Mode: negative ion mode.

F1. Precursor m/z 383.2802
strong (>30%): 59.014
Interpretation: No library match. Formula candidates: C22H39O5- 0.74. Fragments with one fitting formula: 59.014 C2H3O2-. Energy setting: 27.5.

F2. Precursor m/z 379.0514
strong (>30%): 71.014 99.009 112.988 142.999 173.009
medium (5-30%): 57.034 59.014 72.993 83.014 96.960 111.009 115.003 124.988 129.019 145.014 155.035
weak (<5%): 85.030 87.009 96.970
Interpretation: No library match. Formula candidates: C13H15O13- 0.78; C14H19O8S2- 0.13. Top candidate: [M-H]- of C13H16O13. Under C13H15O13-: main product ions: 173.009 C6H5O6-, 155.035 C7H7O4-, 145.014 C5H5O5-, 142.999 C5H3O5-, 129.019 C5H5O4-, 115.003 C4H3O4-, 112.988 C4HO4-, 111.009 C5H3O3-, 99.009 C4H3O3-, 87.009 C3H3O3-, 85.030 C4H5O2-, 83.014 C4H3O2-, 72.993 C2HO3-, 71.014 C3H3O2-, 59.014 C2H3O2-, 57.034 C3H5O-. Energy setting: 27.5.

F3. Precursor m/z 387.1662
strong (>30%): 225.113 [C12H17O4- (loss of C6H10O5)]
medium (5-30%): 59.014 [C2H3O2-] 71.014 [C3H3O2-] 181.123 [C11H17O2-] 193.050 [C10H9O4- (loss of C8H18O5)]
weak (<5%): 133.029 [C8H5O2-] 161.023 [C9H5O3-] 163.113 [C11H15O-]
Interpretation: Likely formula C18H28O9 ([M-H]-, ion C18H27O9-). Energy setting: 27.5.

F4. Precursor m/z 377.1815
strong (>30%): 59.014 [C2H3O2-]
medium (5-30%): 60.017 64.082 71.014 [C3H3O2-] 73.029 [C3H5O2-] 85.896 93.035 [C6H5O-] 101.025 [C4H5O3-] 127.076 [C7H11O2-] 173.046 [C7H9O5-] 191.057 [C7H11O6- (loss of C10H18O3)]
Interpretation: Best ion formula, uncertain: C17H29O9-. Energy setting: 27.5.

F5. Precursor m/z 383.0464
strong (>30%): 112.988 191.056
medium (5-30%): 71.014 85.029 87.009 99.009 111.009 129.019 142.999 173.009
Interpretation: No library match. Formula candidates: C12H15O14- 0.87; C13H19O9S2- 0.08. Top candidate: [M-H]- of C12H16O14. Under C12H15O14-: assigned ions: 191.056 C7H11O6-, 173.009 C6H5O6-, 142.999 C5H3O5-, 129.019 C5H5O4-, 112.988 C4HO4-, 111.009 C5H3O3-, 99.009 C4H3O3-, 87.009 C3H3O3-, 85.029 C4H5O2-, 71.014 C3H3O2-. Energy setting: 27.5.

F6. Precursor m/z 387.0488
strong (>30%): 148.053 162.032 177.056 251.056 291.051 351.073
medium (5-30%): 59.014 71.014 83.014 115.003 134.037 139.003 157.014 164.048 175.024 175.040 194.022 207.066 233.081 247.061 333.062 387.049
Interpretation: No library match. Formula candidates: C16H16ClO9- 0.14. Losses from the precursor: HCl to 351.073. Fragments with one fitting formula: 115.003 C4H3O4-, 83.014 C4H3O2-, 71.014 C3H3O2-, 59.014 C2H3O2-. Energy setting: 27.5.

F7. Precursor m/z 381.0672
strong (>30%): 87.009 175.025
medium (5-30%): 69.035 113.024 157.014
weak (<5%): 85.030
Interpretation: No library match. Formula candidates: C13H17O13- 0.73; C14H21O8S2- 0.23. Top candidate: [M-H]- of C13H18O13. Under C13H17O13-: assigned ions: 175.025 C6H7O6-, 157.014 C6H5O5-, 113.024 C5H5O3-, 87.009 C3H3O3-, 85.030 C4H5O2-, 69.035 C4H5O-. Energy setting: 27.5.

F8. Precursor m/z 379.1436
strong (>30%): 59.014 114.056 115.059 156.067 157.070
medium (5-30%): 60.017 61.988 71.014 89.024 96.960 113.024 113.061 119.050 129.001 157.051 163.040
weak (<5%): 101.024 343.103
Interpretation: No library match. Formula candidates: C17H23N4O4S- 0.29. Fragments with one fitting formula: 156.067 C7H10NO3-, 114.056 C5H8NO2-, 113.061 C6H9O2-, 113.024 C5H5O3-, 89.024 C3H5O3-, 71.014 C3H3O2-, 59.014 C2H3O2-. Energy setting: 27.5.

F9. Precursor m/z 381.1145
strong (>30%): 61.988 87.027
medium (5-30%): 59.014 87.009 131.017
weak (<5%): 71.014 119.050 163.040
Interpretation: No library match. No formula scored well. Fragments with one fitting formula: 87.009 C3H3O3-, 59.014 C2H3O2-. Energy setting: 27.5.

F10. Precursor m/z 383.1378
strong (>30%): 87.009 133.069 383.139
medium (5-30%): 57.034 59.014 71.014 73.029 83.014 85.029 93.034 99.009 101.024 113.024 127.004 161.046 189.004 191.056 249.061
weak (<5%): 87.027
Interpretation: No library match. Formula candidates: C15H27O9S- 0.18. Fragments with one fitting formula: 127.004 C5H3O4-, 113.024 C5H5O3-, 101.024 C4H5O3-, 99.009 C4H3O3-, 93.034 C6H5O-, 87.009 C3H3O3-, 85.029 C4H5O2-, 83.014 C4H3O2-, 73.029 C3H5O2-, 71.014 C3H3O2-, 59.014 C2H3O2-, 57.034 C3H5O-. Energy setting: 27.5.

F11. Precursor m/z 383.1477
strong (>30%): 59.014 185.118 347.172
medium (5-30%): 71.014 73.030 89.025 191.056 383.148
weak (<5%): 54.993 135.987 195.806 221.085
Interpretation: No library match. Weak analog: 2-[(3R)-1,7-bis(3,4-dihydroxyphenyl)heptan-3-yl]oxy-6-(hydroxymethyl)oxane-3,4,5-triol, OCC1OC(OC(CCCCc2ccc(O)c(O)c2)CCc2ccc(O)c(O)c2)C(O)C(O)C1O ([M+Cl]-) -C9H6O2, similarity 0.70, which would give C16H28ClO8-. No formula scored well. Losses from the precursor: HCl to 347.172. Fragments with one fitting formula: 89.025 C3H5O3-, 73.030 C3H5O2-, 71.014 C3H3O2-, 59.014 C2H3O2-. Energy setting: 27.5.

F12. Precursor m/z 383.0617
strong (>30%): 57.034 [C3H5O-] 83.014 [C4H3O2-] 127.003 [C5H3O4-] 189.004 [C6H5O7- (loss of C10H10O4)] 191.056
medium (5-30%): 55.019 [C3H3O-] 73.029 [C3H5O2-] 85.029 [C4H5O2-] 87.009 [C3H3O3-] 93.034 [C6H5O-] 99.009 [C4H3O3-]
weak (<5%): 59.014 [C2H3O2-] 71.014 [C3H3O2-]
Interpretation: Ion formula C16H15O11-; adduct and structure open. Class: Carboxylic acids and derivatives. Energy setting: 27.5.

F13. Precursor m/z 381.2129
strong (>30%): 59.014 [C2H3O2-]
medium (5-30%): 321.192 [C15H29O7- (loss of C2H4O2)]
Interpretation: Best ion formula, uncertain: C17H33O9-. Energy setting: 27.5.

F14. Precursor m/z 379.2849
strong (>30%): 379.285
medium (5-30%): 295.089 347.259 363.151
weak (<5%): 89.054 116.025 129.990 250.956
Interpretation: Likely formula C23H40O4 ([M-H]-, ion C23H39O4-). Energy setting: 27.5.

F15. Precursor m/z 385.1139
strong (>30%): 119.050 [C8H7O-] 163.040 [C9H7O3-]
weak (<5%): 59.014 [C2H3O2-]
Interpretation: Tentatively O=C(O)C=Cc1ccccc1OC1OC(CO)C(O)C(O)C1O or a related isomer (C15H18O8, [M+CH3COO]-). Class: Organooxygen compounds. Energy setting: 27.5.
Possible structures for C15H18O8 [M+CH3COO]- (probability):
- O=C(O)C=Cc1ccccc1OC1OC(CO)C(O)C(O)C1O: 0.65
- O=C(O)C=Cc1ccc(OC2OC(CO)C(O)C(O)C2O)cc1: 0.19
- something else: 0.16

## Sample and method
Species named by the depositors: Nerium oleander
Acquired on: Q Exactive
Project: Reference metabolome of Nerium oleander, several tissues, redundant spectra removed
